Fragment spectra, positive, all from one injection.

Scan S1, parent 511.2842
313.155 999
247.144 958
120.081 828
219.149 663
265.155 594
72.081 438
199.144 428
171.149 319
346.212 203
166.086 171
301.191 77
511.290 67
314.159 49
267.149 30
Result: Low-mass fragments fit 120.081 C8H10N+, 72.081 C4H10N+. Commonly read as 120.081 (phenylalanine immonium), though other structures fit. Formula: undetermined. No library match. RT = 5.0 min

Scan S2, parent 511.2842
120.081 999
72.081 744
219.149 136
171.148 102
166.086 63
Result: Low-mass fragments fit 120.081 C8H10N+, 72.081 C4H10N+. Commonly read as 120.081 (phenylalanine immonium), though other structures fit. Formula candidates: C22H43N2O11+, score 0.21. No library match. RT = 5.0 min

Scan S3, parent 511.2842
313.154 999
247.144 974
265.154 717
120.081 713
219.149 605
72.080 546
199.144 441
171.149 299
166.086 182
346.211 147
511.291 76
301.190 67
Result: Low-mass fragments fit 120.081 C8H10N+, 72.080 C4H10N+. Commonly read as 120.081 (phenylalanine immonium), though other structures fit. Formula: undetermined. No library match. RT = 5.1 min

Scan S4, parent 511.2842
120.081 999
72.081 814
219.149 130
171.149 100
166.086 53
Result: Low-mass fragments fit 120.081 C8H10N+, 72.081 C4H10N+. Commonly read as 120.081 (phenylalanine immonium), though other structures fit. Formula candidates: C22H43N2O11+, score 0.19. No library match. RT = 5.1 min

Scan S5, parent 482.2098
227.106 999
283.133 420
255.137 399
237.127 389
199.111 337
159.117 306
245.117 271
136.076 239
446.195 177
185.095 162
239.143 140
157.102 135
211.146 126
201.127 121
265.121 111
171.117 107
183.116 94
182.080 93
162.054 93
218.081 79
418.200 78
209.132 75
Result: Low-mass fragments fit 171.117 C13H15+, 159.117 C12H15+, 157.102 C12H13+, 136.076 C8H10NO+. Commonly read as 136.076 (tyrosine immonium), though other structures fit. Formula candidates: C26H32N3O4S+, score 0.15. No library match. RT = 5.1 min

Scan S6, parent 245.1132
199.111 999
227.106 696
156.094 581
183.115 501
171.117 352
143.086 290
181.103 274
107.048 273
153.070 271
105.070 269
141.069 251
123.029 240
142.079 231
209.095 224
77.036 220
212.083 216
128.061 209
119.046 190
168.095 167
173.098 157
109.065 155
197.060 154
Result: Low-mass fragments fit 105.070 C8H9+. Formula: undetermined. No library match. RT = 5.1 min

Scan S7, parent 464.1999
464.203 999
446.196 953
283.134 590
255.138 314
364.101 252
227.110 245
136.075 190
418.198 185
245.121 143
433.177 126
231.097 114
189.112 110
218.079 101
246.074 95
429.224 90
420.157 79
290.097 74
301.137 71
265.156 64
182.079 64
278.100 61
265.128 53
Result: Tentative composition C22H30N3O8+. RT = 5.1 min.
Structure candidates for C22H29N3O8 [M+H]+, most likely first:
- CC(C)CC1OC(=O)C(Cc2ccc(O)cc2)NC(=O)C(CCC(=O)O)NC(=O)CNC1=O (in silico) (12%)
- none of these (88%)
Fragment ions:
- 136.075: C8H10NO+
- 189.112: C9H17O4+
- 231.097: C9H15N2O5+
- 245.121: C18H15N+•
- 255.138: C17H19O2+
- 265.128: C11H21O7+
- 290.097: C10H16N3O7+
- 301.137: C13H21N2O6+
- 364.101: C17H18NO8+
- 418.198: C21H28N3O6+
- 464.203: C22H30N3O8+ precursor

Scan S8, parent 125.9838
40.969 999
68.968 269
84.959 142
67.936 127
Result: Likely inorganic or metal-containing ion. RT = 5.1 min

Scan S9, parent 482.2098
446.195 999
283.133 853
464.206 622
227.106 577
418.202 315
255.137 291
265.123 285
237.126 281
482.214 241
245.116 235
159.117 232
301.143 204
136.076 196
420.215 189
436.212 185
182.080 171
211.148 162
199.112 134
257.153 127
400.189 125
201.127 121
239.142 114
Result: Low-mass fragments fit 159.117 C12H15+. Formula: undetermined. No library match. RT = 5.1 min

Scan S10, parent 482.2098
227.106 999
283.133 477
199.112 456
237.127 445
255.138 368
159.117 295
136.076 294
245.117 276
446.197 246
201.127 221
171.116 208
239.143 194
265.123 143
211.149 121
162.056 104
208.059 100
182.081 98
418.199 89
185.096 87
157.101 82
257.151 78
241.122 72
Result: Low-mass fragments fit 171.116 C13H15+, 159.117 C12H15+, 157.101 C12H13+. Formula: undetermined. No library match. RT = 5.1 min

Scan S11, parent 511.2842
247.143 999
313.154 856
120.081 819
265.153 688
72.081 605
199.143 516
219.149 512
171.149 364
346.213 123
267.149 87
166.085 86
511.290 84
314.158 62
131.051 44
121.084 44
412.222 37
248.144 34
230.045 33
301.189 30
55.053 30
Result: Low-mass fragments fit 120.081 C8H10N+, 72.081 C4H10N+. Commonly read as 120.081 (phenylalanine immonium), though other structures fit. Formula: undetermined. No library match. RT = 5.1 min

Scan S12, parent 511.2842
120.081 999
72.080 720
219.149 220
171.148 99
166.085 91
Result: Low-mass fragments fit 120.081 C8H10N+, 72.080 C4H10N+. Commonly read as 120.081 (phenylalanine immonium), though other structures fit. Formula candidates: C22H43N2O11+, score 0.27. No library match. RT = 5.1 min

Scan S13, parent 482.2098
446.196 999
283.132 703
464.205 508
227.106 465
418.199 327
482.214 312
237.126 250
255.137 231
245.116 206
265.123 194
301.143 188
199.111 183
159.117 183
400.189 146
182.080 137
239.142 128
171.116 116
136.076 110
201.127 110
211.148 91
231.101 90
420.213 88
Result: Low-mass fragments fit 171.116 C13H15+, 159.117 C12H15+. Formula: undetermined. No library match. RT = 5.1 min

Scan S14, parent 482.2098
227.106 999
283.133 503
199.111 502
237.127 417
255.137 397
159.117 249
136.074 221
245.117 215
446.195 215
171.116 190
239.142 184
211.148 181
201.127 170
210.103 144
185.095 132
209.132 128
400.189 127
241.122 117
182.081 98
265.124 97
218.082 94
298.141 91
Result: Low-mass fragments fit 171.116 C13H15+, 159.117 C12H15+. Formula: undetermined. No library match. RT = 5.1 min

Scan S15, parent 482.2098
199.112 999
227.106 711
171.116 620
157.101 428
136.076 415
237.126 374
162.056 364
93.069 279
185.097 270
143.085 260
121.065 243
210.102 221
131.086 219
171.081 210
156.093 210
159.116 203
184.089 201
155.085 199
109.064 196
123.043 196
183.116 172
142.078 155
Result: Low-mass fragments fit 159.116 C12H15+, 157.101 C12H13+, 155.085 C12H11+, 143.085 C11H11+, 131.086 C10H11+, 93.069 C7H9+. Formula candidates: C34H28NO2+, score 0.41; C26H32N3O4S+, score 0.09. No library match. RT = 5.1 min

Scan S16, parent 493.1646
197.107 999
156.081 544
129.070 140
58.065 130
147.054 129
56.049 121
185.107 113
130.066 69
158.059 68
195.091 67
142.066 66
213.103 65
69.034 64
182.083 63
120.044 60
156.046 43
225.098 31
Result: Low-mass fragments fit 156.081 C11H10N+, 142.066 C10H8N+, 130.066 C9H8N+, 129.070 C10H9+, 69.034 C4H5O+, 58.065 C3H8N+, 56.049 C3H6N+. Formula candidates: C19H29N2O13+, score 0.20. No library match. RT = 5.1 min

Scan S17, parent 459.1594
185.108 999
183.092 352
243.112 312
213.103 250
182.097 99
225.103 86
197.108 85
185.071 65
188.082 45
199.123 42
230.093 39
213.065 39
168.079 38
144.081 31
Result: Formula candidates: C19H27N2O11+, score 0.39. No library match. RT = 5.2 min

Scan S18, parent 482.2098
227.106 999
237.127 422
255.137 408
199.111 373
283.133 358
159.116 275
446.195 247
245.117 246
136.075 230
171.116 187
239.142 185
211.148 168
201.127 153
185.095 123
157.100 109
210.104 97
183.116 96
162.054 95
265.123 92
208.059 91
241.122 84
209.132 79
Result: Low-mass fragments fit 171.116 C13H15+, 159.116 C12H15+, 157.100 C12H13+. Formula candidates: C26H32N3O4S+, score 0.24; C22H32N3O9+, score 0.10. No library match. RT = 5.2 min

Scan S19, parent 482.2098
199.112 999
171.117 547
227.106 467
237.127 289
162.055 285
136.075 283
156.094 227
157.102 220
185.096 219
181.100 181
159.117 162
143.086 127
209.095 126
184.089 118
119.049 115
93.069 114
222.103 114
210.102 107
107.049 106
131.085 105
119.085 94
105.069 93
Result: Low-mass fragments fit 171.117 C13H15+, 159.117 C12H15+, 157.102 C12H13+, 143.086 C11H11+, 131.085 C10H11+, 119.085 C9H11+, 105.069 C8H9+, 93.069 C7H9+. Formula candidates: C34H28NO2+, score 0.35. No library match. RT = 5.2 min

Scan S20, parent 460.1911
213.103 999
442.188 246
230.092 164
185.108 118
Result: Formula candidates: C19H30N3O10+, score 0.10. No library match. RT = 5.2 min

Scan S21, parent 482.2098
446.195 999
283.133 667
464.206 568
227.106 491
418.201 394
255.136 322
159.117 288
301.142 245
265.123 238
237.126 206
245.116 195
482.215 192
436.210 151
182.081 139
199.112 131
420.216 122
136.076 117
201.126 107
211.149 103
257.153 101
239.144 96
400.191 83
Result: Low-mass fragments fit 159.117 C12H15+, 136.076 C8H10NO+. Formula: undetermined. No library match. RT = 5.2 min

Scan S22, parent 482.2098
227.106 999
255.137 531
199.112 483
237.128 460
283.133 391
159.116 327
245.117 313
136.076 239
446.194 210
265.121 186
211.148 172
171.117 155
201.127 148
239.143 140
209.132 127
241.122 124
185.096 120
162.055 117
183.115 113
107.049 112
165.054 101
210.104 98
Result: Low-mass fragments fit 171.117 C13H15+, 159.116 C12H15+. Formula: undetermined. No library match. RT = 5.2 min

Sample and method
Organism or sample type: Penicillium atrosanguineum
Instrument: 6545 Q-TOF LC/MS
Preparation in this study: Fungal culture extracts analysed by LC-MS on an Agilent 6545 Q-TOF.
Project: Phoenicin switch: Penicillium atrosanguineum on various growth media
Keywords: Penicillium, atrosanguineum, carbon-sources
